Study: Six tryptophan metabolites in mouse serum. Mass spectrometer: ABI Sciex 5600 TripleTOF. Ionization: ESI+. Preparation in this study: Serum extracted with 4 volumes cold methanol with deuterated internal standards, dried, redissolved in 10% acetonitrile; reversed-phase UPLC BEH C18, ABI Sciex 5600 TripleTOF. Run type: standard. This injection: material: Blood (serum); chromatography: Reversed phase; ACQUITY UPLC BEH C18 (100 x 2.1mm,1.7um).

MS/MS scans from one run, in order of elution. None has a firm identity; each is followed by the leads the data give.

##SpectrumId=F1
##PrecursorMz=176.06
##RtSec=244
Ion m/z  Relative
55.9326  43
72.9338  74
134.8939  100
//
Reads as inorganic or metal-containing ion. This scan alone may not settle the call. Estimated probability 0.78.

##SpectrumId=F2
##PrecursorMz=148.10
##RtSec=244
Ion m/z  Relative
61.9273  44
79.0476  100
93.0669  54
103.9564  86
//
Reads as inorganic or metal-containing ion. This scan alone may not settle the call. Estimated probability 0.78.

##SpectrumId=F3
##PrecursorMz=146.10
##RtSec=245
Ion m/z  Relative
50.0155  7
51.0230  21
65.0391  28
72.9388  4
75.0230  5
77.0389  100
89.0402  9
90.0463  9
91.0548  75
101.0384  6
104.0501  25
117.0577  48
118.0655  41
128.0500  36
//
Reads as inorganic or metal-containing ion. This scan alone may not settle the call. Estimated probability 0.78.

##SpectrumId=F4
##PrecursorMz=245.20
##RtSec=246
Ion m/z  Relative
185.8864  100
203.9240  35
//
Reads as inorganic or metal-containing ion. This scan alone may not settle the call. Estimated probability 0.78.

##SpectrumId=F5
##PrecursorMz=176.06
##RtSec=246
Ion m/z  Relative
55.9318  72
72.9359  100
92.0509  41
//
Reads as inorganic or metal-containing ion. This scan alone may not settle the call. Estimated probability 0.78.

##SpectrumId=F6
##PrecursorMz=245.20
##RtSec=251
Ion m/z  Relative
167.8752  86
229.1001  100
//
Reads as inorganic or metal-containing ion. This scan alone may not settle the call. Estimated probability 0.78.

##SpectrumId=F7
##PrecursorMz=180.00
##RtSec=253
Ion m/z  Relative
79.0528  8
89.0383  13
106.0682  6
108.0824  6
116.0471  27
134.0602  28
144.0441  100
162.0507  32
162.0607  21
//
Reads as inorganic or metal-containing ion. This scan alone may not settle the call. Estimated probability 0.78.

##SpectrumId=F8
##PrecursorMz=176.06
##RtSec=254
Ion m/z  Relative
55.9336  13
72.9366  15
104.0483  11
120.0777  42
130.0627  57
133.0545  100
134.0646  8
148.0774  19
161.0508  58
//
Reads as inorganic or metal-containing ion. This scan alone may not settle the call. Estimated probability 0.78.

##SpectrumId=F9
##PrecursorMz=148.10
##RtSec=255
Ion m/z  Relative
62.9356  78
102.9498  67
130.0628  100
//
Reads as inorganic or metal-containing ion. This scan alone may not settle the call. Estimated probability 0.78.

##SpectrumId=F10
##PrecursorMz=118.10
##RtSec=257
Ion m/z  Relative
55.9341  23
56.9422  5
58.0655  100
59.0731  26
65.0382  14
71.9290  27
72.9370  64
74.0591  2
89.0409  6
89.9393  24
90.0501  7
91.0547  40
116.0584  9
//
Formula: undetermined. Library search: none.

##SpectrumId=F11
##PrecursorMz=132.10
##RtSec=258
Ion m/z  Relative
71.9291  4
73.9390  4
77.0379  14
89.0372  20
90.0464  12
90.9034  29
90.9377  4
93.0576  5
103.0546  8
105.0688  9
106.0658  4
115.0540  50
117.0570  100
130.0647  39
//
Formula: undetermined. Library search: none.

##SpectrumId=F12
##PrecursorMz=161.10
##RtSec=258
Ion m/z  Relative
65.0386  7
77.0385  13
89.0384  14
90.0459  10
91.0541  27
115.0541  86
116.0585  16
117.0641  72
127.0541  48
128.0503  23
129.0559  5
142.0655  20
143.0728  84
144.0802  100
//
Reads as inorganic or metal-containing ion. This scan alone may not settle the call. Estimated probability 0.78.

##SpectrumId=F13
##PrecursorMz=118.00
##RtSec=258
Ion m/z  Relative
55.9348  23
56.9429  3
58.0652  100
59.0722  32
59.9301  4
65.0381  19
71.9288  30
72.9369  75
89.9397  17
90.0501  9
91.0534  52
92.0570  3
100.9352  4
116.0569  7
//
Reads as inorganic or metal-containing ion. Estimated probability 0.80.

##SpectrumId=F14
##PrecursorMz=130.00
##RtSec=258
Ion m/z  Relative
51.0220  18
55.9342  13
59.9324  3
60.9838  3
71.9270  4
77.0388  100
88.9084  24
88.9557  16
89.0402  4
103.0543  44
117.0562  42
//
Reads as inorganic or metal-containing ion. This scan alone may not settle the call. Estimated probability 0.78.

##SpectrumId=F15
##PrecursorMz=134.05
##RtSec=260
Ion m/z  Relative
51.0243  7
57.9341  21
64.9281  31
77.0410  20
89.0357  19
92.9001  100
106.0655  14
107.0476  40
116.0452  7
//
Reads as inorganic or metal-containing ion. Estimated probability 0.80.

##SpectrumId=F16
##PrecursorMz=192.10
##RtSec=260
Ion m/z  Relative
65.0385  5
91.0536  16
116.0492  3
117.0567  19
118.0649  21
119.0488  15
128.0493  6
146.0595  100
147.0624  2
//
Formula: undetermined. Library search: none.

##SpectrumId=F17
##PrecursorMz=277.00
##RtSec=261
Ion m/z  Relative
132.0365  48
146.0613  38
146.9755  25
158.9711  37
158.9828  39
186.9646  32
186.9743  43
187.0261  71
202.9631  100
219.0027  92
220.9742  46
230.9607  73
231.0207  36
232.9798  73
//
Reads as inorganic or metal-containing ion. This scan alone may not settle the call. Estimated probability 0.78.

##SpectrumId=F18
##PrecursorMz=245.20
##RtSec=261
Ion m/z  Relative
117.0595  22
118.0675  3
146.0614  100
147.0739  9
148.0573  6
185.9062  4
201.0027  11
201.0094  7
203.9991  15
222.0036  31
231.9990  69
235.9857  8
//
Reads as inorganic or metal-containing ion. This scan alone may not settle the call. Estimated probability 0.78.

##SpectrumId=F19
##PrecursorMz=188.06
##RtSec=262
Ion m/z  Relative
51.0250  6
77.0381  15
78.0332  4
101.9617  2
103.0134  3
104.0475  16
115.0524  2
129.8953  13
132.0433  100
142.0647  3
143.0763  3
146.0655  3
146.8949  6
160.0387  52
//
Reads as inorganic or metal-containing ion. This scan alone may not settle the call. Estimated probability 0.78.

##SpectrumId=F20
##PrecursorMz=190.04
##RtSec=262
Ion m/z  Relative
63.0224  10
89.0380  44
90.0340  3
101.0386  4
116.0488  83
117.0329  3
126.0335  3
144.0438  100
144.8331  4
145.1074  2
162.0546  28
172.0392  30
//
Reads as inorganic or metal-containing ion. This scan alone may not settle the call. Estimated probability 0.78.

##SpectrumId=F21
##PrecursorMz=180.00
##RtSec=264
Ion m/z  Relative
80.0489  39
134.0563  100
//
Reads as inorganic or metal-containing ion. This scan alone may not settle the call. Estimated probability 0.78.

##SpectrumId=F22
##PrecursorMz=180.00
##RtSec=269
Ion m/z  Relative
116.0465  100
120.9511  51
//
Reads as inorganic or metal-containing ion. This scan alone may not settle the call. Estimated probability 0.78.

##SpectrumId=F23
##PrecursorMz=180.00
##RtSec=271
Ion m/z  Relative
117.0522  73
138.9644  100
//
Reads as inorganic or metal-containing ion. This scan alone may not settle the call. Estimated probability 0.78.

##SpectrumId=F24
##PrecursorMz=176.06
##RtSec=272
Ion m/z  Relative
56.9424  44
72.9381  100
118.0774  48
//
Reads as inorganic or metal-containing ion. This scan alone may not settle the call. Estimated probability 0.78.

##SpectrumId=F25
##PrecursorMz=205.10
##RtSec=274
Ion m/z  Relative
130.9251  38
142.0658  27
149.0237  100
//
Reads as inorganic or metal-containing ion. This scan alone may not settle the call. Estimated probability 0.78.

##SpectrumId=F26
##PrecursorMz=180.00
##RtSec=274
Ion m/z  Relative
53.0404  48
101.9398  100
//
Reads as inorganic or metal-containing ion. This scan alone may not settle the call. Estimated probability 0.78.

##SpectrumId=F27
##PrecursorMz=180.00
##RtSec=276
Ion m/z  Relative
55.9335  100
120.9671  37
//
Reads as inorganic or metal-containing ion. This scan alone may not settle the call. Estimated probability 0.78.

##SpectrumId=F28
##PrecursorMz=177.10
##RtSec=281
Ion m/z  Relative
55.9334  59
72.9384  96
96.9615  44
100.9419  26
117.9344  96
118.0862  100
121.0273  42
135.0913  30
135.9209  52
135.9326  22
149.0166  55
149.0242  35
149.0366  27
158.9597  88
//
Formula: undetermined. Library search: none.

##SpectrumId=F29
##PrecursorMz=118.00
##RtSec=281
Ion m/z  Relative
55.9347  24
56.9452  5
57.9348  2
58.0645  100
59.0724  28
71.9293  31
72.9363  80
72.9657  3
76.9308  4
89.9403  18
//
Reads as inorganic or metal-containing ion. Estimated probability 0.80.
